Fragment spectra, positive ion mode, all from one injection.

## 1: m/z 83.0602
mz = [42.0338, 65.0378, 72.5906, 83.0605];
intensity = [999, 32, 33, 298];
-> Composition C4H7N2+; not identified further. This scan alone may not settle the call. Retention time: 808 s. CE 50.
Peak formulas, by exact mass: 42.0338 = C2H4N+ (loss of C2H3N); 83.0605 = C4H7N2+ precursor

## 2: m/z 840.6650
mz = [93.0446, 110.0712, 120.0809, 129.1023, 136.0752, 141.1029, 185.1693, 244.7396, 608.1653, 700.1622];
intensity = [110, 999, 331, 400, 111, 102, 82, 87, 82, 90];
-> Fragments with one fitting formula: 136.0752 C8H10NO+, 129.1023 C6H13N2O+, 120.0809 C8H10N+, 110.0712 C5H8N3+, 93.0446 C5H5N2+. Retention time: 812 s. CE 50.

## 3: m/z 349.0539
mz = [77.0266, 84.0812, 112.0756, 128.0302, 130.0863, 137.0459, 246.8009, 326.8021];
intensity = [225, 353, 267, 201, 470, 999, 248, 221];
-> Likely formula C10H13N4O8P ([M+H]+, ion C10H14N4O8P+). This scan alone may not settle the call. Retention time: 811 s. CE 50.
Ranked candidates for C10H13N4O8P [M+H]+: Inosine-5'-monophosphate, O=c1nc[nH]c2c1ncn2C1OC(COP(=O)(O)O)C(O)C1O (0.35); none of these (0.65)
Peak formulas, by exact mass: 84.0812 = C5H10N+; 112.0756 = C6H10NO+; 130.0863 = C6H12NO2+; 137.0459 = C5H5N4O+

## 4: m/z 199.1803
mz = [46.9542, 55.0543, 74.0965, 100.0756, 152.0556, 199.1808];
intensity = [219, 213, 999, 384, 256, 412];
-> Likely formula C11H22N2O ([M+H]+, ion C11H23N2O+). Class: Organic carbonic acids and derivatives. Retention time: 811 s. CE 50.
Ranked candidates for C11H22N2O [M+H]+: 3-cyclohexyl-1,1-diethylurea, CCN(CC)C(=O)NC1CCCCC1 (0.47); none of these (0.53)
Peak formulas, by exact mass: 55.0543 = C4H7+ (loss of C7H16N2O); 74.0965 = C4H12N+ (loss of C7H11NO); 100.0756 = C5H10NO+ (loss of C6H13N); 199.1808 = C11H23N2O+ precursor

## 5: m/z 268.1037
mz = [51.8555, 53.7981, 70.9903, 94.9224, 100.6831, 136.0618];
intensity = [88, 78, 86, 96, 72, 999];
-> Composition C10H14N5O4+; not identified further. Retention time: 813 s. CE 50.
Ranked candidates for C10H13N5O4 [M+H]+: 2-(hydroxymethyl)-5-(2-imino-1H-purin-9-yl)oxolane-3,4-diol, N=c1nc2c(c[nH]1)ncn2C1OC(CO)C(O)C1O (0.16); Adenosine, Nc1ncnc2c1ncn2C1OC(CO)C(O)C1O (0.05); 2-(6-aminopurin-9-yl)oxane-3,4,5-triol, Nc1ncnc2c1ncn2C1OCC(O)C(O)C1O (0.05); none of these (0.74)
Peak formulas, by exact mass: 136.0618 = C5H6N5+ (loss of C5H8O4)

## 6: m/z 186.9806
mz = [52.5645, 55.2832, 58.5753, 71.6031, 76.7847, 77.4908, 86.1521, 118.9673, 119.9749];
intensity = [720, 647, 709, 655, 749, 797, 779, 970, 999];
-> Likely inorganic or metal-containing ion. This scan alone may not settle the call. Retention time: 812 s. CE 50.

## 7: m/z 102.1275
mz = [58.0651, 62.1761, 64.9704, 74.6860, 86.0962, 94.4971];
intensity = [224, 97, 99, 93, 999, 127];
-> Likely formula C6H15N ([M+H]+, ion C6H16N+). Class: Organonitrogen compounds. Retention time: 813 s. CE 50.
Ranked candidates for C6H15N [M+H]+: 1,3-Dimethylbutylamine, CC(C)CC(C)N (0.30); N,N-dimethylbutylamine, CCCCN(C)C (0.13); 2-hexanamine, CCCCC(C)N (0.03); none of these (0.54)
Peak formulas, by exact mass: 58.0651 = C3H8N+ (loss of C3H8); 86.0962 = C5H12N+ (loss of CH4)

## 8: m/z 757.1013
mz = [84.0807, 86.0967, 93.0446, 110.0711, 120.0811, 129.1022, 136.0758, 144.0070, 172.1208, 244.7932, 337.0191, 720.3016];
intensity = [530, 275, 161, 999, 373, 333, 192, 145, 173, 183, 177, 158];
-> Fragments with one fitting formula: 136.0758 C8H10NO+, 129.1022 C6H13N2O+, 120.0811 C8H10N+, 110.0711 C5H8N3+, 93.0446 C5H5N2+, 86.0967 C5H12N+, 84.0807 C5H10N+. Retention time: 811 s. CE 50.

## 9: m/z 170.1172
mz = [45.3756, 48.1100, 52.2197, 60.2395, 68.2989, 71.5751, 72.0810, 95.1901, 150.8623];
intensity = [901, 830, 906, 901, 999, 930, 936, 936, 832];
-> Composition C9H16NO2+; not identified further. This scan alone may not settle the call. Much of the strong signal is not assigned to this ion. Retention time: 807 s. CE 50.

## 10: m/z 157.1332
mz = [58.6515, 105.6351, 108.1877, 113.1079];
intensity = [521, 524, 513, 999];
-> Composition C8H17N2O+; not identified further. This scan alone may not settle the call. Much of the strong signal is not assigned to this ion. Retention time: 812 s. CE 50.

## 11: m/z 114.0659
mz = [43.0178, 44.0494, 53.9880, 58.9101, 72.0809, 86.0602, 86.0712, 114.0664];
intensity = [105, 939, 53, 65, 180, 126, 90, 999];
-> Likely Creatinine, CN1CC(=O)NC1=N (C4H7N3O, [M+H]+). Class: Carboxylic acids and derivatives. Retention time: 811 s. CE 50.
Ranked candidates for C4H7N3O [M+H]+: Creatinine, CN1CC(=O)NC1=N (0.87); none of these (0.13)
Peak formulas, by exact mass: 43.0178 = C2H3O+ (loss of C2H5N3); 44.0494 = C2H6N+ (loss of C2H2N2O); 86.0712 = C3H8N3+ (loss of CO); 114.0664 = C4H8N3O+ precursor

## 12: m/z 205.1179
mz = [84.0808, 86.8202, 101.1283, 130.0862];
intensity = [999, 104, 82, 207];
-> Likely formula C8H16N2O4 ([M+H]+, ion C8H17N2O4+). Class: Carboxylic acids and derivatives. Retention time: 810 s. CE 50.
Ranked candidates for C8H16N2O4 [M+H]+: CML - carboxymethyl lysine, NC(CCCCNCC(=O)O)C(=O)O (0.28); none of these (0.72)
Peak formulas, by exact mass: 84.0808 = C5H10N+ (loss of C3H7NO4); 130.0862 = C6H12NO2+ (loss of C2H5NO2)

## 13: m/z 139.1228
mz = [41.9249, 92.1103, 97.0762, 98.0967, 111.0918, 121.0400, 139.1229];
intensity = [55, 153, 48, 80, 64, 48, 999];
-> Composition C8H15N2+; not identified further. Retention time: 809 s. CE 50.

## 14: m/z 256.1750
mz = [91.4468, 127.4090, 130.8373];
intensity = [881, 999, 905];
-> Tentative composition C10H26NO6+. Another ion of the same compound would help confirm this. Much of the strong signal is not assigned to this ion. Retention time: 807 s. CE 50.

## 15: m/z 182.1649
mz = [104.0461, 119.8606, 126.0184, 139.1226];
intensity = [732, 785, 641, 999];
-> Tentative composition C10H20N3+. Much of the strong signal is not assigned to this ion. Retention time: 809 s. CE 50.

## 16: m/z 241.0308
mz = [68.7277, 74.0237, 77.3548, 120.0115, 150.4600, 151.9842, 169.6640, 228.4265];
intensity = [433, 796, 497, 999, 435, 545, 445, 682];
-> [M+H]+ of C6H12N2O4S2: Cystine, NC(CSSCC(N)C(=O)O)C(=O)O. Much of the strong signal is not assigned to this ion. Retention time: 812 s. CE 50.

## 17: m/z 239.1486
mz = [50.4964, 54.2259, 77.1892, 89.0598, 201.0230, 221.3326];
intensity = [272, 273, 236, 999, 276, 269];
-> Composition C10H23O6+; not identified further. This scan alone may not settle the call. Retention time: 808 s. CE 50.

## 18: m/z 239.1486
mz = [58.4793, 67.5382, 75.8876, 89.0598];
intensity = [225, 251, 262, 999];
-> Composition C10H23O6+; not identified further. This scan alone may not settle the call. Retention time: 813 s. CE 50.
Ranked candidates for C10H22O6 [M+H]+: pentaethylene glycol, OCCOCCOCCOCCOCCO (0.42); none of these (0.58)
Peak formulas, by exact mass: 89.0598 = C4H9O2+ (loss of C6H14O4)

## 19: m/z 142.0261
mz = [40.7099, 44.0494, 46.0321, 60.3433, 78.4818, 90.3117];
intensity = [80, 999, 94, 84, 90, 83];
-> Tentatively Ethanolamine phosphate, NCCOP(=O)(O)O (C2H8NO4P, [M+H]+). This scan alone may not settle the call. Retention time: 812 s. CE 50.
Ranked candidates for C2H8NO4P [M+H]+: Ethanolamine phosphate, NCCOP(=O)(O)O (0.59); none of these (0.41)
Peak formulas, by exact mass: 44.0494 = C2H6N+ (loss of H3PO4)

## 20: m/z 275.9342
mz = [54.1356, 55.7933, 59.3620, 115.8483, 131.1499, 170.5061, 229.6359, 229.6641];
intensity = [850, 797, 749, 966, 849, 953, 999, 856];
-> Likely inorganic or metal-containing ion. This scan alone may not settle the call. Retention time: 811 s. CE 50.

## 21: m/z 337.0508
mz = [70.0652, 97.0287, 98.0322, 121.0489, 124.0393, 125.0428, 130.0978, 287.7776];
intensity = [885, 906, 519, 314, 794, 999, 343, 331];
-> Composition C11H15NO9P+; not identified further. The selected precursor is its M+1 isotope peak. The spectrum may be mixed. Retention time: 808 s. CE 50.

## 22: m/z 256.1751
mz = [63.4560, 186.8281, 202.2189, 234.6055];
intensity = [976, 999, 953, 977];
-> Tentative composition C10H26NO6+. Another ion of the same compound would help confirm this. Much of the strong signal is not assigned to this ion. Retention time: 813 s. CE 50.

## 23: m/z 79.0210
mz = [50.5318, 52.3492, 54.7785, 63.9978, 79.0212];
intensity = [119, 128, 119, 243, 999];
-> Composition C2H7OS+; not identified further. This scan alone may not settle the call. Retention time: 810 s. CE 50.

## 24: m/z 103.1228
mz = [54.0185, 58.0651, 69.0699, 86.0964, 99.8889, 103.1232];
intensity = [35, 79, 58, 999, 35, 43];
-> Likely Cadaverine, NCCCCCN (C5H14N2, [M+H]+). Class: Organonitrogen compounds. Retention time: 808 s. CE 50.
Ranked candidates for C5H14N2 [M+H]+: Cadaverine, NCCCCCN (0.75); none of these (0.25)
Peak formulas, by exact mass: 58.0651 = C3H8N+ (loss of C2H7N); 86.0964 = C5H12N+ (loss of NH3); 103.1232 = C5H15N2+ precursor

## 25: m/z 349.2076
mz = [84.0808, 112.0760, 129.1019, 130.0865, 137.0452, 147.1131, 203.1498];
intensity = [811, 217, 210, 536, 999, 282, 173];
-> Likely formula C14H28N4O6 ([M+H]+, ion C14H29N4O6+). Retention time: 813 s. CE 50.
Ranked candidates for C14H28N4O6 [M+H]+: Thr-Thr-Lys, CC(O)C(N)C(=O)NC(C(=O)NC(CCCCN)C(=O)O)C(C)O (0.43); none of these (0.57)
Peak formulas, by exact mass: 84.0808 = C5H10N+; 112.0760 = C6H10NO+; 129.1019 = C6H13N2O+; 130.0865 = C6H12NO2+; 147.1131 = C6H15N2O2+; 203.1498 = C8H19N4O2+ (loss of C6H10O4)

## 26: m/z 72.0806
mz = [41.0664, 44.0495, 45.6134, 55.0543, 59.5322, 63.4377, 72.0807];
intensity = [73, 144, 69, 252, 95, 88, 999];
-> Likely formula C4H9N ([M+H]+, ion C4H10N+). Retention time: 808 s. CE 50.
Ranked candidates: Pyrrolidine, C1CCNC1 as [M+H]+ (0.22); 1-aminobutan-2-ol, CCC(O)CN as [M+H-H2O]+ (0.03); none of these (0.75)
Peak formulas, by exact mass: 44.0495 = C2H6N+ (loss of C2H4); 55.0543 = C4H7+ (loss of NH3); 72.0807 = C4H10N+ precursor

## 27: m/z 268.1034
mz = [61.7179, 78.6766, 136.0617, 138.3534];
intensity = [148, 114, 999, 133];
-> Composition C10H14N5O4+; not identified further. This scan alone may not settle the call. Retention time: 807 s. CE 50.
Ranked candidates for C10H13N5O4 [M+H]+: 2-(hydroxymethyl)-5-(2-imino-1H-purin-9-yl)oxolane-3,4-diol, N=c1nc2c(c[nH]1)ncn2C1OC(CO)C(O)C1O (0.14); Adenosine, Nc1ncnc2c1ncn2C1OC(CO)C(O)C1O (0.05); Nc1nncc2c1ncn2C1OC(CO)C(O)C1O (0.04); none of these (0.77)
Peak formulas, by exact mass: 136.0617 = C5H6N5+ (loss of C5H8O4)

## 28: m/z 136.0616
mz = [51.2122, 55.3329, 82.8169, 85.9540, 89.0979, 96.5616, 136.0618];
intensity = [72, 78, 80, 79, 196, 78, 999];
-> Composition C5H6N5+; not identified further. This scan alone may not settle the call. Retention time: 811 s. CE 50.

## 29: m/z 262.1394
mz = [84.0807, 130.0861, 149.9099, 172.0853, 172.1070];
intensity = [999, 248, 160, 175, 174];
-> Likely formula C10H19N3O5 ([M+H]+, ion C10H20N3O5+). Retention time: 813 s. CE 50.
Ranked candidates for C10H19N3O5 [M+H]+: Alpha-Aspartyl-lysine, NCCCCC(NC(=O)C(N)CC(=O)O)C(=O)O (0.29); none of these (0.71)
Peak formulas, by exact mass: 84.0807 = C5H10N+ (loss of C5H10N2O5); 130.0861 = C6H12NO2+ (loss of C4H8N2O3); 172.1070 = C7H14N3O2+ (loss of C3H6O3)

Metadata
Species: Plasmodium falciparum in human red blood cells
Instrument: Thermo Orbitrap Exploris 240
Strain: PfD7-GFP
Health: infected
Material: red blood cells
Time: 12 h
Treatment: vehicle (DMSO)
Run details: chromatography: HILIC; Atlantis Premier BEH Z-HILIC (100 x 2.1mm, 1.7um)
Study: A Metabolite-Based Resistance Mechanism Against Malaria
